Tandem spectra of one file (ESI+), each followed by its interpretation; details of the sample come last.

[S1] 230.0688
70.0659/4 = C4H8N+
86.0971/5 = C5H12N+
88.0399/3
100.0763/3
105.0705/3
108.0119/7 = C2H6NO2S+
120.0117/13 = C3H6NO2S+
126.0221/29 = C2H8NO3S+
127.0326/20
134.0446/3
138.0220/100 = C3H8NO3S+ (C3H8O3 lost)
148.0871/3
156.1019/3
160.0970/14
164.0374/14 = C5H10NO3S+ (CH6O3 lost)
184.0429/10
184.0959/4
186.0278/3
186.1062/7
212.0016/3
212.0582/7 = C6H14NO5S+ (H2O lost)
230.0695/38 = C6H16NO6S+ (precursor)
Best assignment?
[M+H]+ of C6H15NO6S; probably TES, O=S(=O)(O)CCNC(CO)(CO)CO or a near isomer. Class: Organic sulfonic acids and derivatives. Retention time: 12.8 min.
Ranked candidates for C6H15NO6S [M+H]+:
TES, O=S(=O)(O)CCNC(CO)(CO)CO (45%)
something else (55%)

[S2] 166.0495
81.0704/1
92.0499/12 = C6H6N+ (C2H2O3 lost)
93.0704/1
102.0224/5
103.0546/5
107.0495/2
108.0448/2
110.0604/1
115.9642/4
116.9724/2
120.0446/100 = C7H6NO+ (CH2O2 lost)
120.0810/68
121.0650/1
124.0871/13
125.0710/2
131.0495/2
133.9748/2
138.0554/2
148.0380/3
148.0483/1
149.0710/1
166.0497/7 = C8H8NO3+ (precursor)
Identity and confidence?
C8H8NO3+; most likely C8H7NO3 as [M+H]+. No structure assigned. Retention time: 12.9 min.

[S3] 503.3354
71.0863/5 = C5H11+
81.0705/7 = C6H9+
83.0498/8 = C5H7O+
83.0862/9 = C6H11+
89.0602/13
93.0704/7 = C7H9+
95.0862/9 = C7H11+
107.0860/46 = C8H11+
109.0652/8 = C7H9O+
109.1016/8 = C8H13+
116.0710/5
121.0648/8 = C8H9O+
121.1017/8 = C9H13+
123.0806/15 = C8H11O+
125.0963/100 = C8H13O+
133.0860/8
149.0962/59 = C10H13O+
163.1118/6 = C11H15O+
209.1539/7 = C13H21O2+
247.1692/20 = C16H23O2+
319.2260/7
443.3139/7
Identity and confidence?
Ion formula probably C30H47O6+. A better scan would help confirm this. Retention time: 12.9 min.

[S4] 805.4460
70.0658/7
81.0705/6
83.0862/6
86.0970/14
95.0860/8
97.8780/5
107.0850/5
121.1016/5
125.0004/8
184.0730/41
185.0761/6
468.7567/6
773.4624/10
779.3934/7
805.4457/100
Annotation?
Small ions: 121.1016 C9H13+, 95.0860 C7H11+, 86.0970 C5H12N+, 81.0705 C6H9+. No confident formula. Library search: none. Retention time: 12.9 min.

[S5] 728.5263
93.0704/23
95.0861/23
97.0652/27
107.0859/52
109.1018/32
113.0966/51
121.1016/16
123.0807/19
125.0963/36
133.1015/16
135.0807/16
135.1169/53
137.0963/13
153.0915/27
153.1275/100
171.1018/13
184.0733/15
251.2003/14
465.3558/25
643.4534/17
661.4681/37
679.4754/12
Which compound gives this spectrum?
Small ions: 171.1018 C9H15O3+, 153.1275 C10H17O+, 153.0915 C9H13O2+, 137.0963 C9H13O+, 135.1169 C10H15+, 135.0807 C9H11O+, 133.1015 C10H13+, 125.0963 C8H13O+, 123.0807 C8H11O+, 121.1016 C9H13+, 113.0966 C7H13O+, 109.1018 C8H13+, 107.0859 C8H11+, 97.0652 C6H9O+, 95.0861 C7H11+, 93.0704 C7H9+. Ranked ion formulas (unconfirmed): C38H75NNaO10+, score 0.13. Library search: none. Retention time: 12.9 min.

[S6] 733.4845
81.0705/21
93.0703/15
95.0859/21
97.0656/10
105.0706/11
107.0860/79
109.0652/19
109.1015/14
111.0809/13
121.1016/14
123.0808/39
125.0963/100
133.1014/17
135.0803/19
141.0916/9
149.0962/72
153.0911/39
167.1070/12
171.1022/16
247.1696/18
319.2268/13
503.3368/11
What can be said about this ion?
Small ions: 171.1022 C9H15O3+, 167.1070 C10H15O2+, 149.0962 C10H13O+, 141.0916 C8H13O2+, 135.0803 C9H11O+, 133.1014 C10H13+, 125.0963 C8H13O+, 123.0808 C8H11O+, 121.1016 C9H13+, 111.0809 C7H11O+, 109.1015 C8H13+, 109.0652 C7H9O+, 107.0860 C8H11+, 95.0859 C7H11+, 93.0703 C7H9+, 81.0705 C6H9+. Ranked ion formulas (unconfirmed): C37H69N2O12+, score 0.38; C40H70NaO10+, score 0.11. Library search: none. Retention time: 13.0 min.

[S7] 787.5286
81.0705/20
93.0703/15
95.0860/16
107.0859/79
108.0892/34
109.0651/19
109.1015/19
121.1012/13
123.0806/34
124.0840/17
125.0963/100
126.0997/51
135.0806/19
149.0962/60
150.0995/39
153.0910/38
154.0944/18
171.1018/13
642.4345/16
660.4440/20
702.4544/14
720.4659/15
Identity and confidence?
Small ions: 171.1018 C9H15O3+, 149.0962 C10H13O+, 135.0806 C9H11O+, 125.0963 C8H13O+, 123.0806 C8H11O+, 121.1012 C9H13+, 109.1015 C8H13+, 109.0651 C7H9O+, 107.0859 C8H11+, 95.0860 C7H11+, 93.0703 C7H9+, 81.0705 C6H9+. No confident formula. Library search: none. Retention time: 13.0 min.

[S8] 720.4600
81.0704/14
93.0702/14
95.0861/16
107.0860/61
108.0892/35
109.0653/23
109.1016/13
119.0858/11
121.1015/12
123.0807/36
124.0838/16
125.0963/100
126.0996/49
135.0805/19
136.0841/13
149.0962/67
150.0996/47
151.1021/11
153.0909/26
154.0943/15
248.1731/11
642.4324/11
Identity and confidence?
Small ions: 149.0962 C10H13O+, 135.0805 C9H11O+, 125.0963 C8H13O+, 123.0807 C8H11O+, 121.1015 C9H13+, 119.0858 C9H11+, 109.1016 C8H13+, 109.0653 C7H9O+, 107.0860 C8H11+, 95.0861 C7H11+, 93.0702 C7H9+, 81.0704 C6H9+. No confident formula. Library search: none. Retention time: 13.0 min.

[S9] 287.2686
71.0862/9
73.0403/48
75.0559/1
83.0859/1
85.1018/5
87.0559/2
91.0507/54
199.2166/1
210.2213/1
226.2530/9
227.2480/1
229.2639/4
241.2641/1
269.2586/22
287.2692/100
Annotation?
Precursor loses H2O to 269.2586. Small ions: 85.1018 C6H13+. No confident formula. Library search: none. Retention time: 13.1 min.

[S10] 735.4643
81.0704/25 = C6H9+
93.0703/12 = C7H9+
95.0860/18 = C7H11+
107.0860/71 = C8H11+
108.0890/15
109.0651/19 = C7H9O+
109.1017/17 = C8H13+
111.0808/11 = C7H11O+
121.1015/12 = C9H13+
123.0808/37 = C8H11O+
125.0963/100 = C8H13O+
126.0997/20
133.1010/14 = C10H13+
135.0805/22 = C9H11O+
149.0962/64 = C10H13O+
150.0995/15
153.0910/33 = C9H13O2+
154.0946/11
167.1072/16 = C10H15O2+
171.1029/15
247.1697/14 = C16H23O2+
248.1727/11
Which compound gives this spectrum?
C41H67O11+; most likely C41H66O11 as [M+H]+. No structure assigned. Retention time: 13.1 min.

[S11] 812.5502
81.0705/18 = C6H9+
93.0704/16 = C7H9+
95.0860/17 = C7H11+
107.0859/69 = C8H11+
109.0651/19 = C7H9O+
109.1015/17 = C8H13+
119.0858/11 = C9H11+
121.1013/14 = C9H13+
123.0807/38 = C8H11O+
125.0963/100 = C8H13O+
133.1013/14 = C10H13+
135.0805/20 = C9H11O+
137.0962/13 = C9H13O+
149.0962/70 = C10H13O+
153.0911/38 = C9H13O2+
159.1171/10 = C12H15+
171.1017/18 = C9H15O3+
247.1693/19 = C16H23O2+
449.2894/13 = C26H41O6+
503.3369/14 = C30H47O6+
639.4260/16
657.4360/14
Annotation?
[M+NH4]+ of C44H74O12; a weak lead is COC(=O)C(C)C1OC(CC2CC(OC)C(C)C3(O2)OC(C)(C2CCC(C)(C4OC(C5OC(COC(C)=O)(OC)C(C)CC5C)CC4C)O2)CC3C)CCC1C or something close to it. Retention time: 13.1 min.
Ranked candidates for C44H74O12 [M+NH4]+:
COC(=O)C(C)C1OC(CC2CC(OC)C(C)C3(O2)OC(C)(C2CCC(C)(C4OC(C5OC(COC(C)=O)(OC)C(C)CC5C)CC4C)O2)CC3C)CCC1C (17%)
COC1CC(CC2CCC(C)C(C(C)C(=O)O)O2)OC2(OC(C)(C3CCC(C)(C4OC(C5OC(O)(COC(=O)C(C)C)C(C)CC5C)CC4C)O3)CC2C)C1C (6%)
something else (77%)

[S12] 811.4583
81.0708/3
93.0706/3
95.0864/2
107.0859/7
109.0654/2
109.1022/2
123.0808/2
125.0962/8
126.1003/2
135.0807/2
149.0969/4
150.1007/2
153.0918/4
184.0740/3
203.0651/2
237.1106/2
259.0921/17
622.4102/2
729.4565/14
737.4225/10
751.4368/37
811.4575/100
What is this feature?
Small ions: 153.0918 C9H13O2+, 135.0807 C9H11O+, 125.0962 C8H13O+, 107.0859 C8H11+. No confident formula. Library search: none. Retention time: 13.2 min.

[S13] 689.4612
81.0705/18 = C6H9+
93.0704/23 = C7H9+
95.0860/22 = C7H11+
99.0809/38 = C6H11O+
107.0859/84 = C8H11+
109.0651/21 = C7H9O+
109.1015/60 = C8H13+
119.0858/18 = C9H11+
121.1014/25 = C9H13+
123.0806/54 = C8H11O+
125.0962/62 = C8H13O+
133.1012/19 = C10H13+
135.0805/30 = C9H11O+
137.0961/21 = C9H13O+
149.0961/100 = C10H13O+
153.0910/47 = C9H13O2+
159.1168/15 = C12H15+
163.1117/14 = C11H15O+
167.1067/15 = C10H15O2+
171.1016/15 = C9H15O3+
389.2686/18 = C24H37O4+
449.2897/16 = C26H41O6+
Best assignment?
Composition C40H65O9+; not identified further. Retention time: 13.2 min.
Ranked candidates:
Nigericin, COC1CC(CC2CCC(C)C(C(C)C(=O)O)O2)OC2(OC(C)(C3CCC(C)(C4OC(C5OC(O)(CO)C(C)CC5C)CC4C)O3)CC2C)C1C as [M+H-2H2O]+ (29%)
COC1CC(CC2CCC(C)C(C(C)C(=O)O)O2)OC2(OC(C)(C3CCC(C)(C4OC(C5OC(C=O)C(C)CC5C)CC4C)O3)CC2C)C1C as [M+H-H2O]+ (5%)
something else (66%)

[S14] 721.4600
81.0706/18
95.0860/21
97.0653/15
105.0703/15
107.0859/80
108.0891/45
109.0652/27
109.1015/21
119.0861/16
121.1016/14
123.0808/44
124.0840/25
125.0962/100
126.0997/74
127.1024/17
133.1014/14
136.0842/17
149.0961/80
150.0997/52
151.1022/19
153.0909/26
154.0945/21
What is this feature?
Small ions: 149.0961 C10H13O+, 133.1014 C10H13+, 125.0962 C8H13O+, 123.0808 C8H11O+, 121.1016 C9H13+, 119.0861 C9H11+, 109.1015 C8H13+, 109.0652 C7H9O+, 107.0859 C8H11+, 105.0703 C8H9+, 97.0653 C6H9O+, 95.0860 C7H11+. Ranked ion formulas (unconfirmed): C44H66O6P+, score 0.15. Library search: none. Retention time: 13.2 min.

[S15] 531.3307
79.0548/12 = C6H7+
81.0705/15 = C6H9+
85.0654/19 = C5H9O+
93.0705/23 = C7H9+
95.0497/14 = C6H7O+
95.0861/20 = C7H11+
99.0809/41 = C6H11O+
107.0859/72 = C8H11+
109.0652/59 = C7H9O+
119.0857/14 = C9H11+
123.0807/50 = C8H11O+
125.0961/24 = C8H13O+
133.1014/14 = C10H13+
135.0805/100 = C9H11O+
145.1013/15 = C11H13+
153.0910/62 = C9H13O2+
159.1167/15 = C12H15+
171.1017/26 = C9H15O3+
181.1221/13 = C11H17O2+
185.1322/12 = C14H17+
187.1118/33 = C13H15O+
205.1224/15 = C13H17O2+
Identity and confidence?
Ion formula probably C31H47O7+. Retention time: 13.2 min.

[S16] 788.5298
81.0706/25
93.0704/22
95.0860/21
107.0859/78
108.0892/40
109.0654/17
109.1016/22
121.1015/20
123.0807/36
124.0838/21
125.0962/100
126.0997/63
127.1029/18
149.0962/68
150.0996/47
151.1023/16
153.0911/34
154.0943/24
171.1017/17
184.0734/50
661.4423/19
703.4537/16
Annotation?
Small ions: 171.1017 C9H15O3+, 149.0962 C10H13O+, 125.0962 C8H13O+, 123.0807 C8H11O+, 121.1015 C9H13+, 109.1016 C8H13+, 109.0654 C7H9O+, 107.0859 C8H11+, 95.0860 C7H11+, 93.0704 C7H9+. No confident formula. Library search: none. Retention time: 13.3 min.

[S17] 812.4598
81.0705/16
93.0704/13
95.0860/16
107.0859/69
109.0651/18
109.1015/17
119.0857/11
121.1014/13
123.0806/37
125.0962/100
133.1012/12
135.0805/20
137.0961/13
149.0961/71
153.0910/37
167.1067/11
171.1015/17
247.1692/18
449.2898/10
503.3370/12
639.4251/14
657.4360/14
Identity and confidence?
Small ions: 171.1015 C9H15O3+, 149.0961 C10H13O+, 137.0961 C9H13O+, 135.0805 C9H11O+, 133.1012 C10H13+, 125.0962 C8H13O+, 123.0806 C8H11O+, 121.1014 C9H13+, 119.0857 C9H11+, 109.1015 C8H13+, 109.0651 C7H9O+, 107.0859 C8H11+, 95.0860 C7H11+, 93.0704 C7H9+, 81.0705 C6H9+. No confident formula. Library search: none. Retention time: 13.3 min.

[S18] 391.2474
81.0705/5 = C6H9+
83.0862/7 = C6H11+
91.0548/4
93.0704/4
95.0860/7 = C7H11+
105.0702/5 = C8H9+
107.0859/45 = C8H11+
109.1016/5 = C8H13+
119.0857/7 = C9H11+
121.1014/5 = C9H13+
123.0806/11 = C8H11O+
125.0963/100 = C8H13O+
131.0856/4
133.1012/5 = C10H13+
135.1169/9 = C10H15+
149.0235/8 = C8H5O3+
149.0962/70 = C10H13O+
161.1326/7 = C12H17+
163.1118/6 = C11H15O+
207.1380/6 = C13H19O2+
247.1691/16 = C16H23O2+
331.2269/6 = C21H31O3+ (C2H4O2 lost)
What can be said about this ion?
Ion formula probably C23H35O5+. Retention time: 13.3 min.

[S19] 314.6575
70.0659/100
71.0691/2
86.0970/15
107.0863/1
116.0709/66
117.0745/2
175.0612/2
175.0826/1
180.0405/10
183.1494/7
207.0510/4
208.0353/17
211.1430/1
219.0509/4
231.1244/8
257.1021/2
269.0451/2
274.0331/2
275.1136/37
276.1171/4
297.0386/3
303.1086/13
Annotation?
Small ions: 86.0970 C5H12N+. No confident formula. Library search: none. Retention time: 13.4 min.

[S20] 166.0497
92.0500/11 = C6H6N+ (C2H2O3 lost)
102.0223/4
103.0546/2
115.9646/2
120.0447/100 = C7H6NO+ (CH2O2 lost)
120.0810/30
124.0871/12
125.0712/1
166.0498/2 = C8H8NO3+ (precursor)
Annotation?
C8H8NO3+; most likely C8H7NO3 as [M+H]+. No structure assigned. Retention time: 13.5 min.

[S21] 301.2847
70.0658/1
71.0862/7 = C5H11+
73.0403/37 = C2H5N2O+
75.0558/1
83.0861/1
85.1017/4 = C6H13+
87.0559/1
91.0507/46 = C2H7N2O2+
154.9691/2
172.9798/1
213.2331/1
224.2370/1
227.1183/1
240.2684/8 = C16H34N+ (CH3NO2 lost)
241.2635/1
243.2795/3 = C15H35N2+ (C2H2O2 lost)
255.2793/1
260.2413/2
283.2744/17 = C17H35N2O+ (H2O lost)
301.2850/100 = C17H37N2O2+ (precursor)
What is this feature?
C17H37N2O2+; most likely C17H36N2O2 as [M+H]+. No structure assigned. Retention time: 13.5 min.

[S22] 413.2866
72.0815/100 = C4H10N+
81.0704/4
82.0659/12 = C5H8N+
86.0970/29 = C5H12N+
87.0446/4 = C4H7O2+
95.0860/5 = C7H11+
98.0845/10
99.0922/65 = C5H11N2+
100.0761/17 = C5H10NO+
113.1075/4
128.1072/15 = C7H14NO+
141.1136/13 = C6H13N4+
142.0977/9 = C6H12N3O+
153.1389/5 = C9H17N2+
156.1020/4 = C8H14NO2+
181.1331/5 = C10H17N2O+
198.1602/8 = C10H20N3O+
223.1550/4
255.1698/6
353.2548/20 = C18H33N4O3+ (CH4N2O lost)
395.2762/60 = C19H35N6O3+ (H2O lost)
413.2858/60 = C19H37N6O4+ (precursor)
Identity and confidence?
[M+H]+ of C19H36N6O4; probably Leupeptin analogue LVR (or VLR), CC(=O)NC(CC(C)C)C(=O)NC(C(=O)NC(C=O)CCCN=C(N)N)C(C)C or a near isomer. Retention time: 13.6 min.

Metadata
Organism: Streptomyces cattleya
Mass spectrometer: Q Exactive
Study design: Streptomyces species, including clavulanic acid producers, were grown on solid media and extracted with methanol (M) or PBS. Extracts were compared by untargeted LC-MS/MS to link metabolites to biosynthetic gene clusters. Runs include overexpression and knockout strains versus wild type, several media, environmental samples, media controls and blanks.
Extract: methanol
Genotype: wild type
Medium: R5A
Data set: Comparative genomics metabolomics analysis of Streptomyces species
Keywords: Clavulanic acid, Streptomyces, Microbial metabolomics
